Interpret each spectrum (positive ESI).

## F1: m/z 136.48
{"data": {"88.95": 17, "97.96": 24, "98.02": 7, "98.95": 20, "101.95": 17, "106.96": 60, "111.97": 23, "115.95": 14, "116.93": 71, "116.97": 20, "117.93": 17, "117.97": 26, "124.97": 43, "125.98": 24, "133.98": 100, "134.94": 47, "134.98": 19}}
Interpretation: Likely inorganic or metal-containing ion. Retention time: 1.5 min.

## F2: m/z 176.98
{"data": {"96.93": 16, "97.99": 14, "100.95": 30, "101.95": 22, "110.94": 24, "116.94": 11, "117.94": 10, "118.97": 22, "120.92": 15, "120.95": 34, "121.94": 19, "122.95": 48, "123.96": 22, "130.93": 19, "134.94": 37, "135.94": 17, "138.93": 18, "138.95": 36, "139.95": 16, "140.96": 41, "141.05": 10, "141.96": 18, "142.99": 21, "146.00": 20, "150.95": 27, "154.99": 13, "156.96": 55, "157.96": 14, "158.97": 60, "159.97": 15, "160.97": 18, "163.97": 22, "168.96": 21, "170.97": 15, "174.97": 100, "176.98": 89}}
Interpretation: Likely inorganic or metal-containing ion. Retention time: 1.3 min.

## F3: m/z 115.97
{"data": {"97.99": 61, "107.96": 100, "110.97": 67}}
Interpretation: Likely inorganic or metal-containing ion. Retention time: 1.3 min.

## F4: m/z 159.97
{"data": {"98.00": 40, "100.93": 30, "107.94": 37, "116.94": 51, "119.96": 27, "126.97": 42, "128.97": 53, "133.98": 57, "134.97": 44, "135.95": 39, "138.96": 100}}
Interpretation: Likely inorganic or metal-containing ion. Retention time: 1.3 min.

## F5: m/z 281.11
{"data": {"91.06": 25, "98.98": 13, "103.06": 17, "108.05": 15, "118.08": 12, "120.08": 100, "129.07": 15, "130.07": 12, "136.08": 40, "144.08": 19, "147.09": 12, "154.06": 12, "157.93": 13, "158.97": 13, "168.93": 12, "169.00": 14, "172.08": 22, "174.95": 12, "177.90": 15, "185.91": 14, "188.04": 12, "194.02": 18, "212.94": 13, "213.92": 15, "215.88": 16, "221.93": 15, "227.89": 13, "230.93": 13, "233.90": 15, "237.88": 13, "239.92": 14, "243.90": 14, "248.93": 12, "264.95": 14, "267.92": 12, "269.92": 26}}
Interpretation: Tentative composition C13H17N2O5+. Retention time: 1.4 min.

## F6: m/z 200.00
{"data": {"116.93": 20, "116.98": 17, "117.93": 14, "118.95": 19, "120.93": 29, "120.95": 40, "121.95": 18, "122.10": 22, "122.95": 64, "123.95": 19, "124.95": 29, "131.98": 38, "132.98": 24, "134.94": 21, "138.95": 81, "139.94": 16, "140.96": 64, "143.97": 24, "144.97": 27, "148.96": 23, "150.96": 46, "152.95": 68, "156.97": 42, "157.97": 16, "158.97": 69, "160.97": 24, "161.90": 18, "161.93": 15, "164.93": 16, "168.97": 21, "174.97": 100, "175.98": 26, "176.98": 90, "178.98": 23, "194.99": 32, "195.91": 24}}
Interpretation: Likely inorganic or metal-containing ion. Retention time: 1.5 min.

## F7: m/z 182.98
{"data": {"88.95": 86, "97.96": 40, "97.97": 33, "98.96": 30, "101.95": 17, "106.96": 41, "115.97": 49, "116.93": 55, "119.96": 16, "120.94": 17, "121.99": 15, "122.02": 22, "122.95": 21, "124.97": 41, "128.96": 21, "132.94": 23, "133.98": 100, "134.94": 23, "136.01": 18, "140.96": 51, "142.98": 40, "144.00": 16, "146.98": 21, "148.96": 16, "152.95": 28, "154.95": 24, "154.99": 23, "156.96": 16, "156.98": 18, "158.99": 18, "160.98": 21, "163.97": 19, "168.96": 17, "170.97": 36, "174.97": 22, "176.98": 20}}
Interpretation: Likely inorganic or metal-containing ion. Retention time: 1.2 min.

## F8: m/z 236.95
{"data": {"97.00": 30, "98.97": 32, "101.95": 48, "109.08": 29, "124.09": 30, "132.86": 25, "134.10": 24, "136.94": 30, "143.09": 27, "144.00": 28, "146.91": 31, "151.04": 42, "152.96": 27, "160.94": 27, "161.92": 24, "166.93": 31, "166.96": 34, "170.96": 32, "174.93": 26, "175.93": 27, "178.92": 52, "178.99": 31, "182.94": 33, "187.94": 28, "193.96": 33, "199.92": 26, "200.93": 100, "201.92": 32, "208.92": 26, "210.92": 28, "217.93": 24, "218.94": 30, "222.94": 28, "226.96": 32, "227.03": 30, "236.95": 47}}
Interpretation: Likely inorganic or metal-containing ion. Retention time: 1.5 min.

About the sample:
Organism: Homo sapiens
Instrument: maXis
Sample: material: sputum; method: maXis qTOF, positive mode; extract: ethyl acetate then methanol; clinical group: cystic fibrosis
Data set: 4y longitudinal
Keywords: cystic fibrosis, sputum
